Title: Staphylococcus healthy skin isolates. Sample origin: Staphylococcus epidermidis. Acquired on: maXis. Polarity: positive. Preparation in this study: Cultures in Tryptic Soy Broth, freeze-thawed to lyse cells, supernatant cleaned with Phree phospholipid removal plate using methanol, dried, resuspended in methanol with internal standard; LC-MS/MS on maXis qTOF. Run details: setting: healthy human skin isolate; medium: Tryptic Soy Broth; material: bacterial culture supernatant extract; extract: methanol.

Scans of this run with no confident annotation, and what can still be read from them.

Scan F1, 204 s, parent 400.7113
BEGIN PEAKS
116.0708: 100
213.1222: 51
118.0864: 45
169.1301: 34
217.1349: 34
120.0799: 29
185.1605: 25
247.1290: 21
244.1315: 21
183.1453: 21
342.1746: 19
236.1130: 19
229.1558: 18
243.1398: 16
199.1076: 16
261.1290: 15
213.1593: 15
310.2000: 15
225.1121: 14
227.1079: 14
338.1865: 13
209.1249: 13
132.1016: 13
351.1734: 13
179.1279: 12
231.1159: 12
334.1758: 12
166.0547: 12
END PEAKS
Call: Small ions: 118.0864 C5H12NO2+, 116.0708 C5H10NO2+.

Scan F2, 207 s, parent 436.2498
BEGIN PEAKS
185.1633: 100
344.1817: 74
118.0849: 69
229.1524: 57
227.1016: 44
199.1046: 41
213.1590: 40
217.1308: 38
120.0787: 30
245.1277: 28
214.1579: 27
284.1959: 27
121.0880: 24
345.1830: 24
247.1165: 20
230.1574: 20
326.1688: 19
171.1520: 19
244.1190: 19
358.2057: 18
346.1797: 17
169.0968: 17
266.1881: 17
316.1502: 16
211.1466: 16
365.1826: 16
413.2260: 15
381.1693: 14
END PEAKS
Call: Mass differences fit C6H6 to 358.2057. Small ions: 118.0849 C5H12NO2+.

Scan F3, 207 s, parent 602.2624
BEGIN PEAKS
602.2654: 100 "precursor"
217.1313: 88
487.2045: 85
229.1534: 84 "C11H21N2O3+"
360.1911: 69
116.0697: 61 "C5H10NO2+"
340.1346: 47
459.2092: 45
265.1544: 31 "C14H21N2O3+"
245.1218: 31
488.2072: 26
326.2053: 20
120.0793: 20 "C8H10N+"
167.0829: 18
361.1895: 17
227.0633: 16
312.1544: 15
230.1598: 14 "C9H20N5O2+"
246.1355: 13
244.1305: 13
365.2175: 12
211.1463: 12
183.1463: 11
247.1125: 11
230.1124: 11 "C9H16N3O4+"
155.0809: 11 "C7H11N2O2+"
489.1999: 10
263.1357: 10
END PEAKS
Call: C29H40N5O7S+; most likely C29H39N5O7S as [M+H]+. No structure assigned. Confidence 0.89.
Possible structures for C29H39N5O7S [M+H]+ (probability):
  CSCCC(NC(=O)C1CCC(=O)N1)C(=O)N1CCCC1C(=O)NC(Cc1ccccc1)C(=O)N1CCCC1C(=O)O (in silico) (15%)
  other (85%)

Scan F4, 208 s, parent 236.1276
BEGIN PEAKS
166.0851: 100 "C9H12NO2+ (loss of C4H6O)"
120.0826: 38
236.1286: 31 "precursor"
190.1246: 17 "C12H16NO+ (loss of CH2O2)"
167.0919: 16
218.1207: 8
219.1430: 4
END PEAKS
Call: Tentatively Phe-C4:0, CCCC(=O)NC(Cc1ccccc1)C(=O)O (C13H17NO3, [M+H]+). Class: Carboxylic acids and derivatives. Confidence 0.51.
Possible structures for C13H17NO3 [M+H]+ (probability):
  Phe-C4:0, CCCC(=O)NC(Cc1ccccc1)C(=O)O (51%)
  2-(2-methylpropanoylamino)-3-phenylpropanoic acid, CC(C)C(=O)NC(Cc1ccccc1)C(=O)O (18%)
  other (31%)

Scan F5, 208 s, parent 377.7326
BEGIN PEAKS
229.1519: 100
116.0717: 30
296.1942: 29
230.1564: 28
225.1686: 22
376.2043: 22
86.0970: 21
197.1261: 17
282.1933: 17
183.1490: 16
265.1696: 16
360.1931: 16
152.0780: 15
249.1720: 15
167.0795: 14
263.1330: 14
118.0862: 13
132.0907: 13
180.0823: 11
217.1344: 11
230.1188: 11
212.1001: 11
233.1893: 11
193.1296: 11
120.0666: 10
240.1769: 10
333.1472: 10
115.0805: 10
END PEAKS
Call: Small ions: 118.0862 C5H12NO2+, 116.0717 C5H10NO2+, 86.0970 C5H12N+. Often a marker: 86.0970 (leucine or isoleucine immonium); isomers are possible.

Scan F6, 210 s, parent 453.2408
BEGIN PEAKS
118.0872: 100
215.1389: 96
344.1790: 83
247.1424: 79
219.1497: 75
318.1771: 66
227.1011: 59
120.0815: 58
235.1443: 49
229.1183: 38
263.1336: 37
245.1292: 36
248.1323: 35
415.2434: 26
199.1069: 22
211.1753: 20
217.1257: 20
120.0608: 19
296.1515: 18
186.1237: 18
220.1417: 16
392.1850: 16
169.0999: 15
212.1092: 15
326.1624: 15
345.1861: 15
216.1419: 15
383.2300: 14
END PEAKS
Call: Candidate ion formulas, none certain: C23H37N2O5S+ (score 0.09, explains 93%). Small ions: 118.0872 C5H12NO2+.

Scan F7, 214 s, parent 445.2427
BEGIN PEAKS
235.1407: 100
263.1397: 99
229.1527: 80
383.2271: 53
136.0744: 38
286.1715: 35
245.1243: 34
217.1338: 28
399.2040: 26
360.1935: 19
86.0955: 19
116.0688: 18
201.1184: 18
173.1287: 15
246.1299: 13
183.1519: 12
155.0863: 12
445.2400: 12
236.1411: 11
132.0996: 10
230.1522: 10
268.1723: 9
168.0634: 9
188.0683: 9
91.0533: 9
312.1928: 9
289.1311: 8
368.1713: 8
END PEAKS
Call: Mass differences fit C2H6O to 399.2040. Small ions: 116.0688 C5H10NO2+, 86.0955 C5H12N+. Often a marker: 86.0955 (leucine or isoleucine immonium); isomers are possible.

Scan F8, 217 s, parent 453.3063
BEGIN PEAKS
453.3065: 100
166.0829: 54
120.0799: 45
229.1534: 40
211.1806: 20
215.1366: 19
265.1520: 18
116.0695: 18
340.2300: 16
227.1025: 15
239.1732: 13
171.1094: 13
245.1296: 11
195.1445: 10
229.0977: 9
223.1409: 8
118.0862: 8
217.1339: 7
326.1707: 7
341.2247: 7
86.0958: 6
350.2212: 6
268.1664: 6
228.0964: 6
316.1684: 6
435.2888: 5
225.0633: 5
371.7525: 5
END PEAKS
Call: Small ions: 118.0862 C5H12NO2+, 116.0695 C5H10NO2+, 86.0958 C5H12N+.
